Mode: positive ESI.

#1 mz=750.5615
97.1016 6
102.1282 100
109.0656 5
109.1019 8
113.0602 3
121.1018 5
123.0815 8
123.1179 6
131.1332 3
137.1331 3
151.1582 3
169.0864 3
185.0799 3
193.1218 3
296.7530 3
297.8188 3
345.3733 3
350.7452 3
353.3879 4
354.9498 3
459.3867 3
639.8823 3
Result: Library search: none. No formula scored well. Fragments with one fitting formula: 123.1179 C9H15+, 123.0815 C8H11O+, 109.1019 C8H13+, 102.1282 C6H16N+, 97.1016 C7H13+. Eluted at 1877 s.

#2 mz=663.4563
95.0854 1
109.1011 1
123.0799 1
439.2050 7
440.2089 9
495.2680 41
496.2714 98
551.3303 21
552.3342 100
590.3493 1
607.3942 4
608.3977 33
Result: Main product ions: 551.3303 C34H48O4P+, 495.2680 C30H40O4P+, 439.2050 C26H32O4P+. [M+H]+ of C42H63O4P, probably Tris(2,4-di-tert-butylphenyl)phosphate, CC(C)(C)c1ccc(OP(=O)(Oc2ccc(C(C)(C)C)cc2C(C)(C)C)Oc2ccc(C(C)(C)C)cc2C(C)(C)C)c(C(C)(C)C)c1. Eluted at 1878 s.

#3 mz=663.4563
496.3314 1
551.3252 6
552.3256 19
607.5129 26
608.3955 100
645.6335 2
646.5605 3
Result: Composition C42H64O4P+; not identified further. This scan alone may not settle the call. Eluted at 1878 s.

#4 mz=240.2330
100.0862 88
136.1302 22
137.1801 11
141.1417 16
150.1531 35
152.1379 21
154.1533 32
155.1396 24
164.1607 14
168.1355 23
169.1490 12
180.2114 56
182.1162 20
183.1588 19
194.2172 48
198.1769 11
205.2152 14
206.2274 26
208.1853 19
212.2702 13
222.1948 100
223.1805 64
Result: Ion formula probably C15H30NO+. Some main peaks are unassigned, so the spectrum may be mixed. Eluted at 1878 s.

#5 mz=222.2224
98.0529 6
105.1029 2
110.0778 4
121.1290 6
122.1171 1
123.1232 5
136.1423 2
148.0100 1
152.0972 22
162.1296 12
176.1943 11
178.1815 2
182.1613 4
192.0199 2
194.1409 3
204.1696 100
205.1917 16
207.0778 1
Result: Ion formula probably C15H28N+. Some main peaks are unassigned, so the spectrum may be mixed. Eluted at 1879 s.

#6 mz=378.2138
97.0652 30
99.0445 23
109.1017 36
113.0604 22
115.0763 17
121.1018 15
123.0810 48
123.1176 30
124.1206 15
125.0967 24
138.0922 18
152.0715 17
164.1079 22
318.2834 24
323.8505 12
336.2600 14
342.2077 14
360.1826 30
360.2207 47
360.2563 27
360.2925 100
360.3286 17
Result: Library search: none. No formula scored well. Fragments with one fitting formula: 125.0967 C8H13O+, 123.1176 C9H15+, 123.0810 C8H11O+, 109.1017 C8H13+, 97.0652 C6H9O+. Eluted at 1881 s.

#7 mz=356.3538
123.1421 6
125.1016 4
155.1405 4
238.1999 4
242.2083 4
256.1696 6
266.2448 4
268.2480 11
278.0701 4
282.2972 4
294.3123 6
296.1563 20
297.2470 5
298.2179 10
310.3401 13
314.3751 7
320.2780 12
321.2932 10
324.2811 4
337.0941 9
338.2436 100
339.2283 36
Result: Ion formula probably C22H46NO2+. Some main peaks are unassigned, so the spectrum may be mixed. Eluted at 1882 s.

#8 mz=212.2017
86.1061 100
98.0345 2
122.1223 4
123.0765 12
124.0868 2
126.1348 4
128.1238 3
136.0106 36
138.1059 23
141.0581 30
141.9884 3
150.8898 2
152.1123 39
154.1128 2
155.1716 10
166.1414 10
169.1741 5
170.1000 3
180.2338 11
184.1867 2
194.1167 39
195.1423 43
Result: Ion formula probably C13H26NO+. Some main peaks are unassigned, so the spectrum may be mixed. Eluted at 1884 s.

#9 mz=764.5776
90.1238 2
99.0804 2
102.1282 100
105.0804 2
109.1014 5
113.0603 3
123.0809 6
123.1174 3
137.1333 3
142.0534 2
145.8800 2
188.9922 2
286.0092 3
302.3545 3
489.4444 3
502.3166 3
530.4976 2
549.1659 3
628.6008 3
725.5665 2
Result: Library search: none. No formula scored well. Fragments with one fitting formula: 123.0809 C8H11O+, 109.1014 C8H13+, 102.1282 C6H16N+. Eluted at 1884 s.

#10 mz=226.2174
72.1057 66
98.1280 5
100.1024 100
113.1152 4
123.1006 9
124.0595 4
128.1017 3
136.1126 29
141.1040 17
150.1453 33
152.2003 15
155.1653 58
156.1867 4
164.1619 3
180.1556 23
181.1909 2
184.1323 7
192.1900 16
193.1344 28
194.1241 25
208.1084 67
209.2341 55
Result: Ion formula probably C14H28NO+. This scan alone may not settle the call. Some main peaks are unassigned, so the spectrum may be mixed. Eluted at 1885 s.

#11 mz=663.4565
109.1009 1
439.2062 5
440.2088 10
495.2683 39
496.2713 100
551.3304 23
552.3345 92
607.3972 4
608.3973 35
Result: Main product ions: 551.3304 C34H48O4P+, 495.2683 C30H40O4P+, 439.2062 C26H32O4P+. [M+H]+ of C42H63O4P, probably Tris(2,4-di-tert-butylphenyl)phosphate, CC(C)(C)c1ccc(OP(=O)(Oc2ccc(C(C)(C)C)cc2C(C)(C)C)Oc2ccc(C(C)(C)C)cc2C(C)(C)C)c(C(C)(C)C)c1. Eluted at 1886 s.

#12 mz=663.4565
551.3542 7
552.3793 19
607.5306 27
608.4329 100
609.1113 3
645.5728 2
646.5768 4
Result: Composition C42H64O4P+; not identified further. This scan alone may not settle the call. Eluted at 1886 s.

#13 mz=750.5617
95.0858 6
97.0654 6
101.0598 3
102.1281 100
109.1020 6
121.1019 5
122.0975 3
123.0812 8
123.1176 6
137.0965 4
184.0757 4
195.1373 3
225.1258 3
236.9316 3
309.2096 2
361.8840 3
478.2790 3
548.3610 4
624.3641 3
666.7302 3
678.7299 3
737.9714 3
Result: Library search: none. No formula scored well. Fragments with one fitting formula: 123.1176 C9H15+, 123.0812 C8H11O+, 109.1020 C8H13+, 102.1281 C6H16N+, 95.0858 C7H11+. Eluted at 1886 s.

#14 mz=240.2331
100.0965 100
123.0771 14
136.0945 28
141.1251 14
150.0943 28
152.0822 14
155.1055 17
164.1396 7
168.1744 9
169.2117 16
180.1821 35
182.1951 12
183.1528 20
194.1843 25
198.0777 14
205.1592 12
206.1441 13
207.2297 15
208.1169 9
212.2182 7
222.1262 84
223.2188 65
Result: Ion formula probably C15H30NO+. This scan alone may not settle the call. Some main peaks are unassigned, so the spectrum may be mixed. Eluted at 1887 s.

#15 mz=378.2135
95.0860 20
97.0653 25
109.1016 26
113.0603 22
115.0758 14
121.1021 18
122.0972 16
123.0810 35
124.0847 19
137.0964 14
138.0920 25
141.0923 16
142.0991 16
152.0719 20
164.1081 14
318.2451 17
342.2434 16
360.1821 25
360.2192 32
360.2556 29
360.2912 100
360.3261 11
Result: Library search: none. No formula scored well. Fragments with one fitting formula: 138.0920 C8H12NO+, 123.0810 C8H11O+, 113.0603 C6H9O2+, 109.1016 C8H13+, 97.0653 C6H9O+. Eluted at 1888 s.

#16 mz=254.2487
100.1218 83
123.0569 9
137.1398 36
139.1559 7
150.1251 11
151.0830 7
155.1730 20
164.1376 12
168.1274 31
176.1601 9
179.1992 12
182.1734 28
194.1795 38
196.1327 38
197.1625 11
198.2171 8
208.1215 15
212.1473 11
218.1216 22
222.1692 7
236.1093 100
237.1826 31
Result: Ion formula probably C16H32NO+. Some main peaks are unassigned, so the spectrum may be mixed. Eluted at 1888 s.

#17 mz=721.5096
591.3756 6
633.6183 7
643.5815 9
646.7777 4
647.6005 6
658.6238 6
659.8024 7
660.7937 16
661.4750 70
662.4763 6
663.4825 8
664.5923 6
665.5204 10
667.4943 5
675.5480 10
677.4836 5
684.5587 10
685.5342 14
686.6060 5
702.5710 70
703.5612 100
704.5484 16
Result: Fragments: 685.5342 C45H69N2O3+, 665.5204 C43H70ClN2O+, 661.4750 C44H66ClO2+, 591.3756 C37H52ClN2O2+. Ion formula probably C45H70ClN2O3+. Some main peaks are unassigned, so the spectrum may be mixed. Eluted at 1890 s.

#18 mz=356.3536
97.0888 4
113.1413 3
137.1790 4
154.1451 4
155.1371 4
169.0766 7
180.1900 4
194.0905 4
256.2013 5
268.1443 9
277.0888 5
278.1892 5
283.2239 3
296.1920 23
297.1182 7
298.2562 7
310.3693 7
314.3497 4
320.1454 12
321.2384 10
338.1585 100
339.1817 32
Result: Ion formula probably C22H46NO2+. Some main peaks are unassigned, so the spectrum may be mixed. Eluted at 1891 s.

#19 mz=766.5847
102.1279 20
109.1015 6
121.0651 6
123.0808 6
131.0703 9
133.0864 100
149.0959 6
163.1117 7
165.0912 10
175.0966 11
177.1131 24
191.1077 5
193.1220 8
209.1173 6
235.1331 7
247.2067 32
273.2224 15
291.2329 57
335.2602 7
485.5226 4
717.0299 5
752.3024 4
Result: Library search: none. No formula scored well. Fragments with one fitting formula: 133.0864 C6H13O3+, 123.0808 C8H11O+, 121.0651 C8H9O+, 109.1015 C8H13+, 102.1279 C6H16N+. Eluted at 1891 s.

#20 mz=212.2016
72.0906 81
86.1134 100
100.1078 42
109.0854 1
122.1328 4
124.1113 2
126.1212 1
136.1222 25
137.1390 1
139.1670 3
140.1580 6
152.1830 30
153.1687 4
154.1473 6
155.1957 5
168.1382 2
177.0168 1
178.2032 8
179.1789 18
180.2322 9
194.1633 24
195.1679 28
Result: Ion formula probably C13H26NO+. Some main peaks are unassigned, so the spectrum may be mixed. Eluted at 1893 s.

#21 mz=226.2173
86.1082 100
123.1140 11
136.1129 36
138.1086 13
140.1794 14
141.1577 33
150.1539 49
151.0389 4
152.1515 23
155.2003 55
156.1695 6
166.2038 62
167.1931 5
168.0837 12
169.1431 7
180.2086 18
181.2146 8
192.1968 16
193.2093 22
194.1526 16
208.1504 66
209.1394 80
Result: Ion formula probably C14H28NO+. This scan alone may not settle the call. Some main peaks are unassigned, so the spectrum may be mixed. Eluted at 1894 s.

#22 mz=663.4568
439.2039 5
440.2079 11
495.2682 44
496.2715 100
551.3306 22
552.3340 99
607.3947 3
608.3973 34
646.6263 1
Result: Assigned ions: 551.3306 C34H48O4P+, 495.2682 C30H40O4P+, 439.2039 C26H32O4P+. [M+H]+ of C42H63O4P, probably Tris(2,4-di-tert-butylphenyl)phosphate, CC(C)(C)c1ccc(OP(=O)(Oc2ccc(C(C)(C)C)cc2C(C)(C)C)Oc2ccc(C(C)(C)C)cc2C(C)(C)C)c(C(C)(C)C)c1. Eluted at 1894 s.

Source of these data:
Organism or sample type: Homo sapiens
Instrument: LTQ Orbitrap Velos
Preparation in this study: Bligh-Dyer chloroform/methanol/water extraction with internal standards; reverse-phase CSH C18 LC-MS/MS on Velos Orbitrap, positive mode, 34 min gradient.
Run details: strain: HEK293T-ACE2; material: cells; time: 24 h; treatment: mock infection
Title: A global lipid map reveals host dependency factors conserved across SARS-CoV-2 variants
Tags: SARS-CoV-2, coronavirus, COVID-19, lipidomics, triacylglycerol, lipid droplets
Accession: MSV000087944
